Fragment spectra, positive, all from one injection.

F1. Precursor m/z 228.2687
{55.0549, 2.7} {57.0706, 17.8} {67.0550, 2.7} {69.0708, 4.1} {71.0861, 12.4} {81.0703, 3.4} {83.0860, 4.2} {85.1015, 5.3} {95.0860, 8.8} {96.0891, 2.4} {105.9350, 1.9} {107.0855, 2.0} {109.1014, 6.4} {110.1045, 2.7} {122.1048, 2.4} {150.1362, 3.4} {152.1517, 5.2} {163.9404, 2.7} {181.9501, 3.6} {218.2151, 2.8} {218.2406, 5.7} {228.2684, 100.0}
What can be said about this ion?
Ion formula C15H34N+; adduct and structure open. tR 9.2 min.

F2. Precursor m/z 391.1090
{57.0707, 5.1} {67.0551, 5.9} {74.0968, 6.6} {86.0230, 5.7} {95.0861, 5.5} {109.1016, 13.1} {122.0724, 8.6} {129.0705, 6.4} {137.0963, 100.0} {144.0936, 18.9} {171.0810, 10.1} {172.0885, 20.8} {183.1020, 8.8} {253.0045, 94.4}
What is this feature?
By mass alone: 137.0963 C9H13O+, 129.0705 C10H9+, 109.1016 C8H13+, 95.0861 C7H11+, 74.0968 C4H12N+. Tentative formulas, best first: C22H16FN2O4+ 0.09. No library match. tR 10.2 min.

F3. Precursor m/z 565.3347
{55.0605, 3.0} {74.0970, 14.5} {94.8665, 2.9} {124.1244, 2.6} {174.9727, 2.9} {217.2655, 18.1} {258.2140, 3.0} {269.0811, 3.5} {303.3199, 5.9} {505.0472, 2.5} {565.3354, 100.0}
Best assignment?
Ion formula C29H50NaO9+; adduct and structure open. Another ion of the same compound would help confirm this. tR 10.4 min.

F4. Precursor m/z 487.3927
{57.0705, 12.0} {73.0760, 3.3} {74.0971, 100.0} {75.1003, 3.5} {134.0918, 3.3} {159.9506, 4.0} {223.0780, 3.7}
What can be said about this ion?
By mass alone: 74.0971 C4H12N+. Tentative formulas, best first: C27H55N2O3S+ 0.23. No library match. tR 11.2 min.

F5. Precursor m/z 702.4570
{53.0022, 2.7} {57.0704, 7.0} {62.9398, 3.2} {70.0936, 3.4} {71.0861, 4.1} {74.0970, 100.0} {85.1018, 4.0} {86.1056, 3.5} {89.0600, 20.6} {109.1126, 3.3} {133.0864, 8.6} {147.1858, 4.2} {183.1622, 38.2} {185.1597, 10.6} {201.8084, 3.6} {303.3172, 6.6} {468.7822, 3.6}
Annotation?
Tentative formulas, best first: C40H64NO9+ 0.70. If right, neutral C40H63NO9, [M+H]+. Under C40H64NO9+: main product ions: 74.0970 C4H12N+, 71.0861 C5H11+, 57.0704 C4H9+. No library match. tR 11.3 min.

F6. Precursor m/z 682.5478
{55.0548, 4.2} [C4H7+] {57.0704, 9.2} [C4H9+] {69.0703, 6.3} [C5H9+] {71.0860, 5.2} [C5H11+] {73.0650, 3.9} {74.0970, 100.0} [C4H12N+] {75.1004, 14.5} {83.0859, 9.0} [C6H11+] {89.0602, 35.7} {97.1016, 6.1} [C7H13+] {109.1012, 4.6} [C8H13+] {132.0553, 21.3} [C7H6N3+] {133.0583, 6.8} {133.0858, 10.1} {134.0521, 14.0} {177.1123, 3.6} {218.8051, 8.1} {303.3394, 4.4} {606.4166, 3.7} {670.9775, 3.3}
Identity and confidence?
Tentative composition C37H72N5O6+. The call may need more than this one scan. Estimated probability 0.50. tR 11.4 min.

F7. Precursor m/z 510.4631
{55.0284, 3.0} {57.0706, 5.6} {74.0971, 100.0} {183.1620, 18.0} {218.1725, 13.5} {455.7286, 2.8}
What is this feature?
By mass alone: 74.0971 C4H12N+. Tentative formulas, best first: C30H60N3O3+ 0.15. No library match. tR 11.5 min.

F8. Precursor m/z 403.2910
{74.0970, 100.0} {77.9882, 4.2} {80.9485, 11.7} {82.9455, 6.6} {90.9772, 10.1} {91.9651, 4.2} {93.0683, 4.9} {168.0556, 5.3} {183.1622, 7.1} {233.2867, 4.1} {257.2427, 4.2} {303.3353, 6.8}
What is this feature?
By mass alone: 168.0556 C10H6N3+, 74.0970 C4H12N+. Formula: undetermined. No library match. tR 12.4 min.

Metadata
Source given for the study: environmental samples
Instrument: Q Exactive HF
Preparation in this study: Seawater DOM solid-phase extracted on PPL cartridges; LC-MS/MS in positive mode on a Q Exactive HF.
Extract: PPL solid-phase extraction
Setting: ocean cast 67
Material: seawater dissolved organic matter
Method: LC-MS/MS positive mode, Q Exactive HF
Project: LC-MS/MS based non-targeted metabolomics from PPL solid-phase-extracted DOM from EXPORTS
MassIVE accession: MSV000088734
